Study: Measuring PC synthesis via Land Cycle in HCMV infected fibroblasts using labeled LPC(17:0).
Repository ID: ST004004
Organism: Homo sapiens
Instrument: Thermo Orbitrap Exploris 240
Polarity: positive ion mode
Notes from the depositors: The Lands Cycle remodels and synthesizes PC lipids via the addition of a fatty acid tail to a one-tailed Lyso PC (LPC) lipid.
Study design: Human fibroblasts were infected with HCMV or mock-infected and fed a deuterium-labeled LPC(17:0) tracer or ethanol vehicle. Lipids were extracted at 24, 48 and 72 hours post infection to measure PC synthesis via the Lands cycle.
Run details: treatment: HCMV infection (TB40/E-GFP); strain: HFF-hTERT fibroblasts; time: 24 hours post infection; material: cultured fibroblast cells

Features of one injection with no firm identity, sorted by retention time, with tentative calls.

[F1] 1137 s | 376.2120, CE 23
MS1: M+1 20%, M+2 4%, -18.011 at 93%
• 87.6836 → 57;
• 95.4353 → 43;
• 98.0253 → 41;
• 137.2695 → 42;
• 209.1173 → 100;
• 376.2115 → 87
Ion formula probably C21H30NO5+. A better scan would help confirm this.

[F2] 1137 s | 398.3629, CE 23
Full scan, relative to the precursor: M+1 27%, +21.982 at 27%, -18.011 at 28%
• 57.0698 → 13 C4H9+;
• 72.9973 → 5;
• 78.9483 → 5;
• 81.0699 → 16 C6H9+;
• 85.9330 → 5;
• 98.0963 → 6 C6H12N+;
• 116.1070 → 52 C6H14NO+;
• 127.1117 → 20 C8H15O+;
• 134.1175 → 88 C6H16NO2+;
• 155.1430 → 17 C10H19O+;
• 156.1465 → 8;
• 231.0839 → 6;
• 299.9784 → 6;
• 323.2948 → 14 C21H39O2+ (C3H9NO lost);
• 380.3524 → 70 C24H46NO2+ (H2O lost);
• 398.3635 → 100 precursor
Tentatively the lipid FA 18:1 amide of diisopropanolamine (C24H47NO3, [M+H]+). (p = 0.60)

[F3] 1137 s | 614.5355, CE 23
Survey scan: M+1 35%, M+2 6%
• 71.9974 → 11;
• 89.0492 → 10;
• 102.1278 → 19;
• 110.0187 → 9;
• 118.0037 → 9;
• 133.0857 → 26;
• 165.0368 → 10;
• 172.9120 → 11;
• 194.8614 → 11;
• 369.3021 → 12;
• 397.3321 → 42 C24H45O4+;
• 415.2524 → 20;
• 425.3625 → 100 C26H49O4+;
• 434.3643 → 11;
• 453.3936 → 66 C28H53O4+;
• 465.0786 → 10
Ion formula probably C36H72NO6+.

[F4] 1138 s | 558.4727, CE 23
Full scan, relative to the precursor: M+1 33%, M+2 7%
• 85.9937 → 15;
• 89.0597 → 24;
• 133.0858 → 35;
• 151.9721 → 15;
• 162.1236 → 16;
• 177.1127 → 15;
• 206.7616 → 16;
• 320.9754 → 18;
• 334.3448 → 15;
• 369.3003 → 54 C22H41O4+;
• 397.3311 → 100 C24H45O4+;
• 465.4281 → 16
Ion formula probably C32H64NO6+.

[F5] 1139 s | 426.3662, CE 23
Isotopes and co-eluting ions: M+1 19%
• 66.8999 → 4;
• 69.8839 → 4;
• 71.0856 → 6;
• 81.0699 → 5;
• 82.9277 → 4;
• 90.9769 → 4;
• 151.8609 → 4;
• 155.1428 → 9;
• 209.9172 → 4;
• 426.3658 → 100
Ion formula C26H49O4+; adduct and structure open. What was isolated is the M+1 isotope of that ion.

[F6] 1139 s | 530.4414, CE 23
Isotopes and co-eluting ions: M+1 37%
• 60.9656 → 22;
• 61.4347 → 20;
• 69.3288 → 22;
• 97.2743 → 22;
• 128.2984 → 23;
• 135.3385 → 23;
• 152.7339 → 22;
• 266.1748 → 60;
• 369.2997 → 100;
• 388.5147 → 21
Ion formula probably C30H60NO6+. Some main peaks are unassigned, so the spectrum may be mixed.

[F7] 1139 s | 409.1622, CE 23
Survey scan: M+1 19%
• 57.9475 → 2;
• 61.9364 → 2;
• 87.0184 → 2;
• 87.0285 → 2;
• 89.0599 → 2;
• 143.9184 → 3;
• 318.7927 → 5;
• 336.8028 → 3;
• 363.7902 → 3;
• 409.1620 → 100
Ion formula probably C22H26NaO6+. Another ion of the same compound would help confirm this.

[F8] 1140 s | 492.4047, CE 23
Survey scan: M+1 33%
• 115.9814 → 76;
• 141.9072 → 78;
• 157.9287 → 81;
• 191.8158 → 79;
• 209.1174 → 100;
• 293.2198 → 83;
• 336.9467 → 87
Ion formula probably C30H54NO4+. Some main peaks are unassigned, so the spectrum may be mixed.

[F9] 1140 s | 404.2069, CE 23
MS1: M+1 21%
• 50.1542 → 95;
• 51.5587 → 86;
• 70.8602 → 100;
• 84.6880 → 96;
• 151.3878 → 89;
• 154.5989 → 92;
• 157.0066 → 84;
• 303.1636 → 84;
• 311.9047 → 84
Ion formula probably C22H30NO6+. A better scan would help confirm this. Some main peaks are unassigned, so the spectrum may be mixed.

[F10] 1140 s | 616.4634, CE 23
• 85.1013 → 45 C6H13+;
• 89.0597 → 91 C4H9O2+;
• 128.1338 → 27;
• 133.0860 → 100 C6H13O3+;
• 171.0142 → 25 C3H7O8+;
• 177.1124 → 44 C8H17O4+;
• 180.8178 → 27;
• 189.9983 → 28;
• 213.2351 → 26;
• 222.9222 → 28;
• 276.0283 → 28;
• 293.2011 → 29;
• 302.7715 → 26;
• 436.3990 → 26;
• 530.5414 → 28;
• 531.2721 → 55;
• 599.4375 → 67 C30H63O11+ (NH3 lost);
• 616.4592 → 30 precursor
Ion formula probably C30H66NO11+. (p = 0.51) The spectrum may be mixed.
Candidates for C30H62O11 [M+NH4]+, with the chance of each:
- CCCCCCCCCCOCCOCCOCCOCCOCCOCCOCCOCCOCCOCCO, p=0.16
- something else, p=0.84

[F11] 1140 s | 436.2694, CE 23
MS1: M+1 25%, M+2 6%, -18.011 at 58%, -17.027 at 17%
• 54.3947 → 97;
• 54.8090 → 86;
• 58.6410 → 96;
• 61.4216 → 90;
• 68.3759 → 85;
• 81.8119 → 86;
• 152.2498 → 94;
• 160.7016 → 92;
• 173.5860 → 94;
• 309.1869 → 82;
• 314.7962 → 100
Ion formula probably C24H38NO6+. A better scan would help confirm this. Some main peaks are unassigned, so the spectrum may be mixed.

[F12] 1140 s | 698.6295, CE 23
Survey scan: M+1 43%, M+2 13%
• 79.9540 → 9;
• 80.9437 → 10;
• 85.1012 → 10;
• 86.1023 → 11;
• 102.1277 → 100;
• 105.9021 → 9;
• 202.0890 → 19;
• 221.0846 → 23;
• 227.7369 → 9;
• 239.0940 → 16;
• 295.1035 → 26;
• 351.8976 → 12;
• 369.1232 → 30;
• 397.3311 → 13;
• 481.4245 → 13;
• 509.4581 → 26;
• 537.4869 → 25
Ion formula probably C42H84NO6+. A better scan would help confirm this.

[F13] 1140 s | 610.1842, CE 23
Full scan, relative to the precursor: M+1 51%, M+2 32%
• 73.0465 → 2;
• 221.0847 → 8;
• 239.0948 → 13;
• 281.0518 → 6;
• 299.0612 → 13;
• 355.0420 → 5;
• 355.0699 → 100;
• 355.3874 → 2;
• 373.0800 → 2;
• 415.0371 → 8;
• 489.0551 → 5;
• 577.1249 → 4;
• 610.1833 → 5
Reads as siloxane background ion. (p = 0.95)

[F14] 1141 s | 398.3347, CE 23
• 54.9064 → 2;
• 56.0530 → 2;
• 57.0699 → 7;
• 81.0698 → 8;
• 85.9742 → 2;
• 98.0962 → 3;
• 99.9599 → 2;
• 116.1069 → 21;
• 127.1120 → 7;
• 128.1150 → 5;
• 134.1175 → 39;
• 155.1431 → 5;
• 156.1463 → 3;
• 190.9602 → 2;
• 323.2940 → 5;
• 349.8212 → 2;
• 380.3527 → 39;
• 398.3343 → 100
Ion formula C24H45O4+; adduct and structure open. What was isolated is the M+1 isotope of that ion. The spectrum may be mixed.

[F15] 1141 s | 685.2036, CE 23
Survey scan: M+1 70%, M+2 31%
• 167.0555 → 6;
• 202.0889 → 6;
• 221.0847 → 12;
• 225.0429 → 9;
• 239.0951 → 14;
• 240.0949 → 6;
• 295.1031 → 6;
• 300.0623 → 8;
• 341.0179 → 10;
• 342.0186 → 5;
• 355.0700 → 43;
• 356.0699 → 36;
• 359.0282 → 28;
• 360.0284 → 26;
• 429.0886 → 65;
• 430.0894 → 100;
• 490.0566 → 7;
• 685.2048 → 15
Reads as siloxane background ion. (p = 0.95)

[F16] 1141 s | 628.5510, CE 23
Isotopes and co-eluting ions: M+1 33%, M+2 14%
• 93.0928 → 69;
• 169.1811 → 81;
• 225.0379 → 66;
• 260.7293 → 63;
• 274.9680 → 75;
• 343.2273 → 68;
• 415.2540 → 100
Ion formula C37H74NO6+; adduct and structure open. A better scan would help confirm this. Some main peaks are unassigned, so the spectrum may be mixed.

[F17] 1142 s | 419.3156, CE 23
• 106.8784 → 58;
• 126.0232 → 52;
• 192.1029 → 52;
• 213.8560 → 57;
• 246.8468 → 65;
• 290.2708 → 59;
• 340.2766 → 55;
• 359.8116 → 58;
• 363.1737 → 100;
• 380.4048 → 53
Ion formula probably C26H43O4+. A better scan would help confirm this. Some main peaks are unassigned, so the spectrum may be mixed. The spectrum may be mixed.

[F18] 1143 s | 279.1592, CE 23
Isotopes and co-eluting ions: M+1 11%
• 70.8977 → 14;
• 86.9296 → 10;
• 87.9013 → 11;
• 121.8805 → 11;
• 149.0233 → 100 C8H5O3+;
• 177.0049 → 11;
• 177.7840 → 10;
• 200.7762 → 10;
• 227.2556 → 12
C16H23O4+; most likely C16H22O4 as [M+H]+. No structure assigned. Class: Benzene and substituted derivatives. (p = 0.74).
Candidates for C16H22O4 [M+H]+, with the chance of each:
- Octyl hydrogen phthalate, CCCCCCCCOC(=O)c1ccccc1C(=O)O, p=0.16
- something else, p=0.84

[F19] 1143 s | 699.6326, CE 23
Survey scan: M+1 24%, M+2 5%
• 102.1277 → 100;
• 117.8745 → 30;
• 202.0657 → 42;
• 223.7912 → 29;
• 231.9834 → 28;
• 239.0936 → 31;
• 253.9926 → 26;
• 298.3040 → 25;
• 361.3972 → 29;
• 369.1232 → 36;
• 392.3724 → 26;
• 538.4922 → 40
Ion formula probably C42H84NO6+. What was isolated is the M+1 isotope of that ion.

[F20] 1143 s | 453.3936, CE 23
• 51.9014 → 3;
• 57.0700 → 3 C4H9+;
• 59.9817 → 3;
• 81.0698 → 10 C6H9+;
• 95.0853 → 4 C7H11+;
• 133.0855 → 4;
• 140.0043 → 3;
• 155.1426 → 5 C10H19O+;
• 167.1003 → 2;
• 183.1739 → 3 C12H23O+;
• 219.8006 → 3;
• 453.3936 → 100 precursor
Ion formula probably C28H53O4+. (p = 0.63) The spectrum may be mixed.
Candidates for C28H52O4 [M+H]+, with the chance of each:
- CCCCCCCCOC(=O)C1CCCCC1C(=O)OCCCCCCCCCC(C)C, p=0.12
- bis(2-methylpropyl) (E)-icos-2-enedioate, CC(C)COC(=O)C=CCCCCCCCCCCCCCCCCC(=O)OCC(C)C, p=0.03
- something else, p=0.85

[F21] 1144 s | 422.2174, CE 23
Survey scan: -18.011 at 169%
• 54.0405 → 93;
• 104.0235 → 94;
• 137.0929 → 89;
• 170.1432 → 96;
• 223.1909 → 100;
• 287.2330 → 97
Ion formula probably C22H32NO7+. A better scan would help confirm this. Some main peaks are unassigned, so the spectrum may be mixed.

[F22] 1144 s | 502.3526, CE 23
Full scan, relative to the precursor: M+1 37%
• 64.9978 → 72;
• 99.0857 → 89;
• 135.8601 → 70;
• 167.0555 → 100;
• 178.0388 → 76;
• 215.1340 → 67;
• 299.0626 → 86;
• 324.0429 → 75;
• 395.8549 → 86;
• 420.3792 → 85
Reads as siloxane background ion. A better scan would help confirm this. (p = 0.93)

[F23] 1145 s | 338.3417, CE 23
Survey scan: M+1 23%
• 54.9936 → 1;
• 57.0697 → 1 C4H9+;
• 83.0854 → 2 C6H11+;
• 85.1013 → 1 C6H13+;
• 95.0855 → 1 C7H11+;
• 97.1009 → 3 C7H13+;
• 114.0912 → 1 C6H12NO+;
• 135.1166 → 2 C10H15+;
• 163.1479 → 1 C12H19+;
• 238.8441 → 1;
• 256.2636 → 1 C16H34NO+ (C6H10 lost);
• 259.0312 → 1;
• 277.1751 → 1;
• 303.3042 → 7 C22H39+ (H2O + NH3 lost);
• 306.8438 → 1;
• 308.2715 → 1;
• 321.3155 → 12 C22H41O+ (NH3 lost);
• 338.3419 → 100 precursor
Tentatively the lipid FA 22:1 amide (C22H43NO, [M+H]+). (p = 0.67)

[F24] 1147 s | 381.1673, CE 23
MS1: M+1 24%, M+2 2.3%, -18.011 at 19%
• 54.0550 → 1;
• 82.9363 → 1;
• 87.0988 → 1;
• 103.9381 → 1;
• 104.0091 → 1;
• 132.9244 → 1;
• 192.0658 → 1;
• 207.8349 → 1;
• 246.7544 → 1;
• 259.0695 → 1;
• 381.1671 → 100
Ion formula probably C21H26NaO5+. Another ion of the same compound would help confirm this.

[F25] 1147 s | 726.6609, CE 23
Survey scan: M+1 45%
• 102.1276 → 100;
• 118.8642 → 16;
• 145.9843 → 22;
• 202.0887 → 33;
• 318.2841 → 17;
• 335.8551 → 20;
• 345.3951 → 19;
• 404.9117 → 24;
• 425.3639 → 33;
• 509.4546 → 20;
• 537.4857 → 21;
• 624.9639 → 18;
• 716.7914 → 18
Ion formula C44H88NO6+; adduct and structure open. A better scan would help confirm this.
